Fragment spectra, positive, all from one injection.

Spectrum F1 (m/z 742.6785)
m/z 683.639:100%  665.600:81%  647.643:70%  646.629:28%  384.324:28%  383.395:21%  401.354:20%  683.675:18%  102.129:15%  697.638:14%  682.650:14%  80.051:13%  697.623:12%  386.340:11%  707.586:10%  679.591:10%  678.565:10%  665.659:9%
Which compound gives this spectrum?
Mass differences fit C2H7N to 697.623. Fragments with one fitting formula: 102.129 C6H16N+, 80.051 C5H6N+. Observed at 705 s.

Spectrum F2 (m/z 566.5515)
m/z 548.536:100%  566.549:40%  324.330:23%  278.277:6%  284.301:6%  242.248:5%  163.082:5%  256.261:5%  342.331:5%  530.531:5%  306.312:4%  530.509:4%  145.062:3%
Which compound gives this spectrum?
Ion formula C36H72NO3+; adduct and structure open. This scan alone may not settle the call. Observed at 689 s.

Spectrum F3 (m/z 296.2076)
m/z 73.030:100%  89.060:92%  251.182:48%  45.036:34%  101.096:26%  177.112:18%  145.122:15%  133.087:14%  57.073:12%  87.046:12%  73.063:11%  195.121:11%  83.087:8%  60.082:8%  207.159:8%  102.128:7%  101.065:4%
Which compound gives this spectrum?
Fragments with one fitting formula: 102.128 C6H16N+, 89.060 C4H9O2+, 83.087 C6H11+, 60.082 C3H10N+. Commonly read as 89.060 (polyethylene glycol unit), though other structures fit. Observed at 706 s.

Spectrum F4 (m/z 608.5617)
m/z 304.298:100%[C21H38N+]  590.549:67%[C38H72NO3+ (loss of H2O)]  572.544:41%[C38H70NO2+ (loss of 2 H2O)]  286.276:20%[C17H36NO2+]  287.270:15%  590.583:13%  382.327:12%  560.541:11%[C37H70NO2+ (loss of CH4O2)]  563.451:9%  275.276:9%[C20H35+]  322.308:7%  324.294:6%  161.136:5%  121.099:5%  292.291:4%  360.329:4%  608.570:4%[C38H74NO4+ (precursor)]  268.260:4%
Best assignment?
Likely the lipid Cer 38:2;O3 (C38H73NO4, [M+H]+). Observed at 699 s.

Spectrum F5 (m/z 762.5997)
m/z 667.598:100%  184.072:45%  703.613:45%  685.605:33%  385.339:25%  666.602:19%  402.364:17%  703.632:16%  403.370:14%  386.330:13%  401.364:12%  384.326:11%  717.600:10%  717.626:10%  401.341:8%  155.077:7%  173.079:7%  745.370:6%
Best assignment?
Best ion formula, uncertain: C42H85NO8P+. Observed at 689 s.

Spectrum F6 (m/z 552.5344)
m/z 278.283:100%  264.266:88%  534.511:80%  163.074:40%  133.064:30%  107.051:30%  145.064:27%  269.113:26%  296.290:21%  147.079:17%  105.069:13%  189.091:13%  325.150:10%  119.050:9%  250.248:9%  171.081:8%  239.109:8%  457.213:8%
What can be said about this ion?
Ion formula C35H70NO3+; adduct and structure open. This scan alone may not settle the call. Some main peaks are unassigned, so the spectrum may be mixed. Observed at 689 s.

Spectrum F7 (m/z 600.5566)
m/z 582.545:100%[C36H72NO4+ (loss of H2O)]  600.553:62%[C36H74NO5+ (precursor)]  282.280:32%[C18H36NO+]  300.294:19%  564.530:15%  264.270:10%[C18H34N+]  265.251:7%  546.539:6%  270.278:6%[C17H36NO+]  252.270:6%[C17H34N+]  411.340:6%  564.560:6%  383.303:4%  60.048:4%
Which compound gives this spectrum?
Likely formula C36H73NO5 ([M+H]+, ion C36H74NO5+). Likely class: Sphingolipids. Observed at 686 s.

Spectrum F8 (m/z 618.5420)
m/z 618.546:100%[C37H73NNaO4+ (precursor)]  334.235:19%[C18H33NNaO3+]  600.457:12%  352.246:12%[C18H35NNaO4+]  600.488:6%  401.215:4%  374.364:3%[C22H48NO3+]  374.339:1%[C23H45NNaO+]  350.241:1%  283.260:1%  201.114:1%
Annotation?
Likely the lipid Cer 37:1;O3 (C37H73NO4, [M+Na]+). This ion alone may not settle the call. Observed at 695 s.

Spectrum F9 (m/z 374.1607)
m/z 107.050:100%[C7H7O+]  121.063:90%  91.055:82%[C7H7+]  105.071:73%[C8H9+]  145.066:67%[C10H9O+]  174.085:60%  175.075:54%[C11H11O2+]  155.067:51%  207.060:44%  207.073:44%  60.085:35%  135.078:35%  133.073:35%  221.079:30%  57.075:27%  117.071:22%[C9H9+]  133.066:12%[C9H9O+]
Identity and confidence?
Best ion formula, uncertain: C20H24NO6+. Observed at 706 s.

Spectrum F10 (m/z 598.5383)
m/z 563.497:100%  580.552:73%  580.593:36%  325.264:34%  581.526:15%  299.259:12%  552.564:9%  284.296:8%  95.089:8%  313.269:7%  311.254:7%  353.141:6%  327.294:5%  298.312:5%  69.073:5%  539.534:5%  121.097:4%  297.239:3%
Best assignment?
Best ion formula, uncertain: C36H72NO5+. Observed at 695 s.

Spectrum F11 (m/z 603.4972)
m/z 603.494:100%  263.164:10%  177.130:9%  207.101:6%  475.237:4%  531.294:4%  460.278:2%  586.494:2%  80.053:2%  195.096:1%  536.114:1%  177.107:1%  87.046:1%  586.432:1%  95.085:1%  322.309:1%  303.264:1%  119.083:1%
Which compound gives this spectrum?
Best ion formula, uncertain: C36H68NaO5+. This ion alone may not settle the call. Observed at 702 s.

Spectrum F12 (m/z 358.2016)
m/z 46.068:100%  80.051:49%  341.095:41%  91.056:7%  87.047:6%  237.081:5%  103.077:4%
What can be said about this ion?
Best ion formula, uncertain: C21H28NO4+. Observed at 707 s.

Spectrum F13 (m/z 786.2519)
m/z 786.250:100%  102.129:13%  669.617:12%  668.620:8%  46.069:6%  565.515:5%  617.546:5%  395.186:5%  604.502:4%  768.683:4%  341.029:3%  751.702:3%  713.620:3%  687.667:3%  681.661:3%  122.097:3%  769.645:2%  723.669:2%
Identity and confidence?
Fragments with one fitting formula: 122.097 C8H12N+, 102.129 C6H16N+. Observed at 698 s.

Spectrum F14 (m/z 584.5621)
m/z 566.549:100%[C36H72NO3+ (loss of H2O)]  584.563:48%[C36H74NO4+ (precursor)]  549.493:16%  300.284:13%[C22H36+•]  266.290:8%  284.295:8%[C18H38NO+]  282.278:8%[C18H36NO+]  548.523:7%  265.256:6%  264.267:5%  318.297:5%  409.376:4%  530.537:4%  327.291:3%  311.249:3%
What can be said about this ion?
Likely formula C36H73NO4 ([M+H]+, ion C36H74NO4+). Likely class: Sphingolipids. Observed at 695 s.

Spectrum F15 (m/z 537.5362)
m/z 282.278:100%[C18H36NO+]  537.533:36%[C34H69N2O2+ (precursor)]  281.295:26%[C18H37N2+]  281.051:9%  299.310:9%  299.296:7%[C19H39O2+]  283.052:6%  282.059:6%  254.244:5%  519.517:4%
What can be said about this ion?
Tentatively N-[2-(hexadecanoylamino)ethyl]hexadecanamide, CCCCCCCCCCCCCCCC(=O)NCCNC(=O)CCCCCCCCCCCCCCC or a related isomer (C34H68N2O2, [M+H]+). Likely class: Fatty Acyls. This scan alone may not settle the call. Observed at 690 s.
Possible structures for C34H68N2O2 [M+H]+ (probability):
- 0.69 N-[2-(hexadecanoylamino)ethyl]hexadecanamide, CCCCCCCCCCCCCCCC(=O)NCCNC(=O)CCCCCCCCCCCCCCC
- 0.31 other

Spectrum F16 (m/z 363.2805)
m/z 363.280:100%[C25H35N2+ (precursor)]  186.128:49%[C13H16N+]  346.162:12%  146.098:8%[C10H12N+]  176.146:7%  155.070:7%  171.104:4%  131.075:3%  144.080:2%  143.080:2%
Identity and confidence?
Tentatively Bis(2,6-diisopropylphenyl)carbodiimide, CC(C)c1cccc(C(C)C)c1N=C=Nc1c(C(C)C)cccc1C(C)C or a related isomer (C25H34N2, [M+H]+). Observed at 706 s.
Possible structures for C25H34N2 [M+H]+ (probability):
- 0.35 Bis(2,6-diisopropylphenyl)carbodiimide, CC(C)c1cccc(C(C)C)c1N=C=Nc1c(C(C)C)cccc1C(C)C
- 0.04 N,N'-bis[2,3-di(propan-2-yl)phenyl]methanediimine, CC(C)c1cccc(N=C=Nc2cccc(C(C)C)c2C(C)C)c1C(C)C
- 0.04 CC(C)c1ccc(N=C=Nc2c(C(C)C)cccc2C(C)C)c(C(C)C)c1
- 0.57 other

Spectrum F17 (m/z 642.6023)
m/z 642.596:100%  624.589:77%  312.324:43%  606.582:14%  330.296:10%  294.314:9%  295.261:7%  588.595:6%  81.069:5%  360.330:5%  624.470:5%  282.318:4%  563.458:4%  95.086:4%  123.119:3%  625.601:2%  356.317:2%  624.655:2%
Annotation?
Mass differences fit H2O to 624.589, 2 H2O to 606.582. Observed at 702 s.

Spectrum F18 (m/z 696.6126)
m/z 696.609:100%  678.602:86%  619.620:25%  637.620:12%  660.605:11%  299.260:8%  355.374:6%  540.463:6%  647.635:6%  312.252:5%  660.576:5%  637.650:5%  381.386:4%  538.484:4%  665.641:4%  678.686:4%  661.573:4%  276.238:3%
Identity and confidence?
Reads as inorganic or metal-containing ion. Observed at 701 s.

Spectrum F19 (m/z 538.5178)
m/z 282.279:100%[C18H36NO+]  300.288:23%  281.051:11%  283.043:8%  283.283:8%  505.081:7%  282.055:7%  147.064:6%  283.059:4%  505.106:4%  415.017:3%
Annotation?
Ion formula C34H68NO3+; adduct and structure open. This scan alone may not settle the call. Observed at 702 s.

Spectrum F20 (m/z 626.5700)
m/z 626.575:100%[C38H76NO5+ (precursor)]  608.561:65%[C38H74NO4+ (loss of H2O)]  298.314:27%  590.551:23%[C38H72NO3+ (loss of 2 H2O)]  280.295:16%  411.360:10%  437.359:10%  343.189:9%  268.302:8%[C18H38N+]  409.339:6%  195.040:5%  95.086:4%[C7H11+]  411.342:4%  81.070:4%[C6H9+]  609.336:3%  609.514:3%  608.507:3%  221.089:3%
Annotation?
A weak lead: Cer 38:1;O4, C38H75NO5, [M+H]+. Observed at 687 s.

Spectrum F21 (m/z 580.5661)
m/z 562.555:100%[C37H72NO2+ (loss of H2O)]  580.563:28%[C37H74NO3+ (precursor)]  324.326:14%[C21H42NO+]  256.263:14%[C16H34NO+]  306.318:11%[C21H40N+]  544.550:8%[C37H70NO+ (loss of 2 H2O)]  342.338:4%  562.509:4%
Annotation?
A weak lead: Cer 37:1;O2, C37H73NO3, [M+H]+. Observed at 707 s.

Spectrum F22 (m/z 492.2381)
m/z 492.238:100%[C29H34NO6+ (precursor)]  163.076:55%[C10H11O2+]  133.066:38%[C9H9O+]  107.049:28%[C7H7O+]  105.071:24%[C8H9+]  145.065:23%[C10H9O+]  159.081:14%[C11H11O+]  325.142:13%[C20H21O4+]  189.092:13%[C12H13O2+]  121.065:10%[C8H9O+]  177.092:9%[C11H13O2+]  457.198:9%  265.122:9%[C18H17O2+]  91.056:8%  307.139:8%  147.081:8%[C10H11O+]  251.104:6%  207.104:6%[C15H13N+•]
What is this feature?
Likely formula C29H30O6 ([M+NH4]+, ion C29H34NO6+). Observed at 707 s.
Possible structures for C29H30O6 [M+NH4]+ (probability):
- 0.09 c1ccc(OCC2CO2)c(Cc2cccc(Cc3ccccc3OCC3CO3)c2OCC2CO2)c1
- 0.06 CC(c1ccc(OCC2CO2)cc1)(c1ccc(OCC2CO2)cc1)c1ccc(OCC2CO2)cc1
- 0.04 c1cc(OCC2CO2)ccc1Cc1ccc(Cc2ccc(OCC3CO3)cc2)c(OCC2CO2)c1
- 0.81 other

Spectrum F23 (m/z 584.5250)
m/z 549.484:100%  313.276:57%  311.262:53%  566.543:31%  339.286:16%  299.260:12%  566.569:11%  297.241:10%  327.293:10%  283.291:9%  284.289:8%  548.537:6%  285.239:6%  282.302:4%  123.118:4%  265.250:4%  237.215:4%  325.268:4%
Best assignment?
Ion formula C35H70NO5+; adduct and structure open. This scan alone may not settle the call. Observed at 690 s.

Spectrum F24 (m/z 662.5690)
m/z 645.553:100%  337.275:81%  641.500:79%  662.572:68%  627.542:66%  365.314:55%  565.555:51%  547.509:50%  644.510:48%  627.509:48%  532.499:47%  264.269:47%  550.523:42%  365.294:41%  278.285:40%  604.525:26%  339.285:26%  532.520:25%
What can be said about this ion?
Best ion formula, uncertain: C41H76NO5+. Observed at 689 s.

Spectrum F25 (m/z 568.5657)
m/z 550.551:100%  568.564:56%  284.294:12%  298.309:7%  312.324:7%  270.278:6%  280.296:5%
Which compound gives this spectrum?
Ion formula C36H74NO3+; adduct and structure open. This scan alone may not settle the call. Observed at 704 s.

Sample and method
Source given for the study: unidentified soil organisms
MS platform: TripleTOF 5600
Sample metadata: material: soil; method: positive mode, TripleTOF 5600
Project: Nitrogen deposition soil samples
